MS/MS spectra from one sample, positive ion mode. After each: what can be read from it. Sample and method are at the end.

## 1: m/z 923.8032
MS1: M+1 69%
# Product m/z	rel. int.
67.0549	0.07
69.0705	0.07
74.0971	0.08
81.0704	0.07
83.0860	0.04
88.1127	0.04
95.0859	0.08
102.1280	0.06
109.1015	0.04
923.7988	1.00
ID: Fragments with one fitting formula: 109.1015 C8H13+, 102.1280 C6H16N+, 95.0859 C7H11+, 88.1127 C5H14N+, 83.0860 C6H11+, 81.0704 C6H9+, 74.0971 C4H12N+, 69.0705 C5H9+, 67.0549 C5H7+. No formula scored well. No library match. RT 1006 s. Energy setting: 40.

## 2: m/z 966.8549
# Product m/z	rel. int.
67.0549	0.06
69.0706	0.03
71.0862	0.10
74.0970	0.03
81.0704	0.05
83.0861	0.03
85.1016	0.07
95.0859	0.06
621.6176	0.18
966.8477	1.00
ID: Ion formula probably C61H114NaO6+. The spectrum may be mixed. RT 1026 s. Energy setting: 40.

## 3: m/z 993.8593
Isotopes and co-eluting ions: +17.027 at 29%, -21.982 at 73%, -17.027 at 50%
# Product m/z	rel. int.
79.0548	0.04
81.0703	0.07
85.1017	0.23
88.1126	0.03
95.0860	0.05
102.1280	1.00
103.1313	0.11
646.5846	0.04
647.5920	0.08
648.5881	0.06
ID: Ion formula probably C64H114NO6+. The selected precursor is its M+1 isotope peak. Confidence 0.63. RT 978 s. Energy setting: 40.

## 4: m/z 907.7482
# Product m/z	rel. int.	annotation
67.0550	1.00	C5H7+
69.0705	0.55	C5H9+
74.0971	0.43
81.0704	0.61	C6H9+
83.0860	0.36	C6H11+
93.0706	0.35	C7H9+
95.0860	0.91	C7H11+
109.1011	0.41	C8H13+
603.5340	0.30	C39H71O4+
625.5123	0.42
ID: Ion formula probably C57H104KO5+. The spectrum may be mixed. RT 987 s. Energy setting: 40.

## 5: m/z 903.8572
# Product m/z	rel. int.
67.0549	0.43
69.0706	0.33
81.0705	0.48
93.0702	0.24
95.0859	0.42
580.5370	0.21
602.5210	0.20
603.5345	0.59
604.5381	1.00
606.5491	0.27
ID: Fragments with one fitting formula: 95.0859 C7H11+, 93.0702 C7H9+, 81.0705 C6H9+, 69.0706 C5H9+, 67.0549 C5H7+. No formula scored well. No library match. The spectrum may be mixed. RT 993 s. Energy setting: 40.

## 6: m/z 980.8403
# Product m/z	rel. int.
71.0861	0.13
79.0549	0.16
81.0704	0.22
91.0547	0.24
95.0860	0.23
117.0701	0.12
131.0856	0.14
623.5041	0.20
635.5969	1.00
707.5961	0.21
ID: Fragments with one fitting formula: 131.0856 C10H11+, 117.0701 C9H9+, 95.0860 C7H11+, 91.0547 C7H7+, 81.0704 C6H9+, 79.0549 C6H7+, 71.0861 C5H11+. Often a marker: 91.0547 (benzyl or tropylium); isomers are possible. No formula scored well. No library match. The spectrum may be mixed. RT 1006 s. Energy setting: 40.

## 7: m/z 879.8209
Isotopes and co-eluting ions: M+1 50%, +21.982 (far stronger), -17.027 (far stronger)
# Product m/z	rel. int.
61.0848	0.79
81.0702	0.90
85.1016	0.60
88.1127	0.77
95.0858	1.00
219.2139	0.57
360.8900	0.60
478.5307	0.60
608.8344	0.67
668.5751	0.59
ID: Ion formula C55H108NO6+; adduct and structure open. The selected precursor is its M+1 isotope peak. RT 975 s. Energy setting: 40.

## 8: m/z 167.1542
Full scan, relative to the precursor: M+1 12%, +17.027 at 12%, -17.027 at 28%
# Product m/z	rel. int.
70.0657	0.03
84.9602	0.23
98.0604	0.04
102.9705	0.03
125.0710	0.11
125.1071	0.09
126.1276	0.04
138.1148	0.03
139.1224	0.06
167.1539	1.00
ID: Ion formula C10H19N2+; adduct and structure open. RT 1191 s. Energy setting: 40.

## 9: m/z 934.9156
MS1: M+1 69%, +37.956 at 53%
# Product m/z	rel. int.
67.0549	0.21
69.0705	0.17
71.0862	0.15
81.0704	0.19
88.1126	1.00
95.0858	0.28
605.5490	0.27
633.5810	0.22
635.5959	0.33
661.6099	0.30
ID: Fragments with one fitting formula: 95.0858 C7H11+, 88.1126 C5H14N+, 81.0704 C6H9+, 71.0862 C5H11+, 69.0705 C5H9+, 67.0549 C5H7+. No formula scored well. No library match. RT 1022 s. Energy setting: 40.

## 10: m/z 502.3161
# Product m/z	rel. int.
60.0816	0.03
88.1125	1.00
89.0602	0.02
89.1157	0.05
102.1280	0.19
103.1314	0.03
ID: Ion formula probably C29H44NO6+. This spectrum alone may not be enough to confirm it. Confidence 0.79. The spectrum may be mixed. RT 1134 s. Energy setting: 40.

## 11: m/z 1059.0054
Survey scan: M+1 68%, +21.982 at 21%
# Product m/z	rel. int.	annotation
74.0971	0.03
85.1017	0.20	C6H13+
88.1125	0.05
102.1280	1.00
ID: Ion formula probably C68H132NO6+. This scan alone may not settle the call. Confidence 0.70. RT 1032 s. Energy setting: 40.

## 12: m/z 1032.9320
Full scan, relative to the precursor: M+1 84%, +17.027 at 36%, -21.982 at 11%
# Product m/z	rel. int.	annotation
84.0717	0.13
88.1125	1.00	C5H14N+
102.1282	0.16	C6H16N+
110.8854	0.13
116.1071	0.16	C6H14NO+
524.0202	0.14
757.0419	0.17
789.2618	0.16
ID: Ion formula probably C68H122NO5+. This ion alone may not settle the call. Confidence 0.65. RT 1010 s. Energy setting: 40.

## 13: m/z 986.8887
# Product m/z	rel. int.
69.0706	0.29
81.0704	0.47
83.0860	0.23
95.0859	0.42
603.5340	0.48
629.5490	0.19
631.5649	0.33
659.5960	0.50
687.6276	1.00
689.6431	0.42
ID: Ion formula probably C63H118NO6+. The spectrum may be mixed. RT 1026 s. Energy setting: 40.

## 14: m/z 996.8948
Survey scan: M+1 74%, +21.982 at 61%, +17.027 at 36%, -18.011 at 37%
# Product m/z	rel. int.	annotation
69.0708	0.10	C5H9+
79.0547	0.11	C6H7+
81.0704	0.23	C6H9+
85.1016	0.25	C6H13+
88.1124	0.27
91.0546	0.12	C7H7+
95.0860	0.19	C7H11+
102.1281	1.00
105.0700	0.12	C8H9+
738.4656	0.11
ID: Ion formula probably C64H118NO6+. This scan alone may not settle the call. Confidence 0.78. RT 995 s. Energy setting: 40.

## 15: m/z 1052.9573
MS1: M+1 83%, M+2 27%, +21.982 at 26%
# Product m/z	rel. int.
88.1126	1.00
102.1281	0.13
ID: Fragments with one fitting formula: 102.1281 C6H16N+, 88.1126 C5H14N+. No formula scored well. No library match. RT 1001 s. Energy setting: 40.

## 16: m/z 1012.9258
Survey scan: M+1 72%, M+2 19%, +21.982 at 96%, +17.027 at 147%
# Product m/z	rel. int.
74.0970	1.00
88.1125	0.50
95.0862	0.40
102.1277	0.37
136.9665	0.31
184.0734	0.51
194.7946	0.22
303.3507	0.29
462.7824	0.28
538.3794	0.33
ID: Fragments with one fitting formula: 102.1277 C6H16N+, 95.0862 C7H11+, 88.1125 C5H14N+, 74.0970 C4H12N+. No formula scored well. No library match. RT 1005 s. Energy setting: 40.

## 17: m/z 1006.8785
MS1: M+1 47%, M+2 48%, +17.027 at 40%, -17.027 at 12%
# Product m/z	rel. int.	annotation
79.0548	0.22	C6H7+
81.0705	0.32	C6H9+
88.1127	0.66
91.0549	0.22	C7H7+
93.0701	0.27	C7H9+
95.0859	0.29	C7H11+
102.1278	0.33
105.0704	0.19	C8H9+
117.0701	0.22	C9H9+
661.6158	1.00	C43H81O4+
ID: Ion formula probably C65H116NO6+. Class: Glycerolipids. Confidence 0.83. RT 1007 s. Energy setting: 40.

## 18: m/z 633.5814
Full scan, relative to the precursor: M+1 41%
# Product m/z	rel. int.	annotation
55.0550	0.27	C4H7+
57.0707	0.30	C4H9+
67.0549	0.21	C5H7+
69.0705	0.35	C5H9+
81.0705	0.31	C6H9+
83.0861	0.22	C6H11+
88.1127	0.23
95.0861	0.36	C7H11+
102.1281	0.20
633.5822	1.00	C41H77O4+ precursor
ID: Ion formula probably C41H77O4+. RT 1014 s. Energy setting: 40.

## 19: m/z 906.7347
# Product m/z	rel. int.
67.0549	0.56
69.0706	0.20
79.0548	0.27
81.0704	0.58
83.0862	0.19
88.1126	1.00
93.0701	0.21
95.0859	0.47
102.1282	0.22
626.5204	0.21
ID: Fragments with one fitting formula: 102.1282 C6H16N+, 95.0859 C7H11+, 93.0701 C7H9+, 88.1126 C5H14N+, 83.0862 C6H11+, 81.0704 C6H9+, 79.0548 C6H7+, 69.0706 C5H9+, 67.0549 C5H7+. No formula scored well. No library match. The spectrum may be mixed. RT 970 s. Energy setting: 40.

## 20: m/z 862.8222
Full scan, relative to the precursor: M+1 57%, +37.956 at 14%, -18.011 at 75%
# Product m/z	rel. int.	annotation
85.1014	0.46	C6H13+
88.1124	1.00
102.1278	0.70
571.9740	0.61
589.5587	0.65	C39H73O3+
ID: Ion formula C55H108NO5+; adduct and structure open. Class: Glycerolipids. This scan alone may not settle the call. Confidence 0.97. RT 1011 s. Energy setting: 40.

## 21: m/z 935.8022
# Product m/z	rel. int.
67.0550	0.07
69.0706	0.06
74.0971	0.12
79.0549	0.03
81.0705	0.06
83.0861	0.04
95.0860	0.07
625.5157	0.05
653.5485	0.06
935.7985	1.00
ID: Fragments with one fitting formula: 95.0860 C7H11+, 83.0861 C6H11+, 81.0705 C6H9+, 79.0549 C6H7+, 74.0971 C4H12N+, 69.0706 C5H9+, 67.0550 C5H7+. No formula scored well. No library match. RT 997 s. Energy setting: 40.

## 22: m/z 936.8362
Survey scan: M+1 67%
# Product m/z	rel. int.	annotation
67.0550	0.26	C5H7+
69.0706	0.22	C5H9+
71.0863	0.41	C5H11+
79.0549	0.18	C6H7+
81.0704	0.25	C6H9+
85.1017	0.32	C6H13+
95.0860	0.22	C7H11+
102.1281	0.23
591.5704	1.00	C39H75O3+
651.5331	0.35	C43H71O4+
ID: Ion formula probably C61H110NO5+. Confidence 0.78. RT 996 s. Energy setting: 40.

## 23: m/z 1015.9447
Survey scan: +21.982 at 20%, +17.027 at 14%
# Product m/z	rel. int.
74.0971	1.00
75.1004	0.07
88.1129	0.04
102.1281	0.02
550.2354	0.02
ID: Ion formula probably C65H124NO6+. Class: Glycerolipids. The selected precursor is its M+1 isotope peak. Confidence 0.87. RT 1014 s. Energy setting: 40.

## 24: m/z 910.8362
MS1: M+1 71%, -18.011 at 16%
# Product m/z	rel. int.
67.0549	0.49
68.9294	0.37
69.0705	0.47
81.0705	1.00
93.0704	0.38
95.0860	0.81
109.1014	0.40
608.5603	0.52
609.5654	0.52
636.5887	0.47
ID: Fragments with one fitting formula: 109.1014 C8H13+, 95.0860 C7H11+, 93.0704 C7H9+, 81.0705 C6H9+, 69.0705 C5H9+, 67.0549 C5H7+. No formula scored well. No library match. RT 1012 s. Energy setting: 40.

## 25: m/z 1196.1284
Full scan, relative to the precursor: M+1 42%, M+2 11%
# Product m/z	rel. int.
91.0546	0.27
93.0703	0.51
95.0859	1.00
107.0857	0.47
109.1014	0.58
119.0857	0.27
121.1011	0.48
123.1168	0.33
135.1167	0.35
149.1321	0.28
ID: Fragments with one fitting formula: 149.1321 C11H17+, 135.1167 C10H15+, 123.1168 C9H15+, 121.1011 C9H13+, 119.0857 C9H11+, 109.1014 C8H13+, 107.0857 C8H11+, 95.0859 C7H11+, 93.0703 C7H9+, 91.0546 C7H7+. Often a marker: 91.0546 (benzyl or tropylium); isomers are possible. No formula scored well. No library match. RT 1048 s. Energy setting: 40.

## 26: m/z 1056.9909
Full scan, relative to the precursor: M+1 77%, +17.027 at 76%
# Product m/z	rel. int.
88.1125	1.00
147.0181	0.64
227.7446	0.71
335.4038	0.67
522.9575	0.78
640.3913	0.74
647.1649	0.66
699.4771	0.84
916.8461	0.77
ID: Ion formula probably C68H130NO6+. This scan alone may not settle the call. Much of the strong signal is not assigned to this ion. RT 1038 s. Energy setting: 40.

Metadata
Organism: Mus musculus
Instrument: Thermo Q Exactive Plus Orbitrap
Study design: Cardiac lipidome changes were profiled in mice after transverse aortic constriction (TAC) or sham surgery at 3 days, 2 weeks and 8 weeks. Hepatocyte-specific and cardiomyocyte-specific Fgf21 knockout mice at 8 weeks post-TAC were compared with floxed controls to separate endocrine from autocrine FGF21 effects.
Material: heart
Time: 3 days post-surgery
Treatment: transverse aortic constriction
Genotype: Fgf21 floxed control (wild type)
Method: positive ion mode, reversed phase C18
Project: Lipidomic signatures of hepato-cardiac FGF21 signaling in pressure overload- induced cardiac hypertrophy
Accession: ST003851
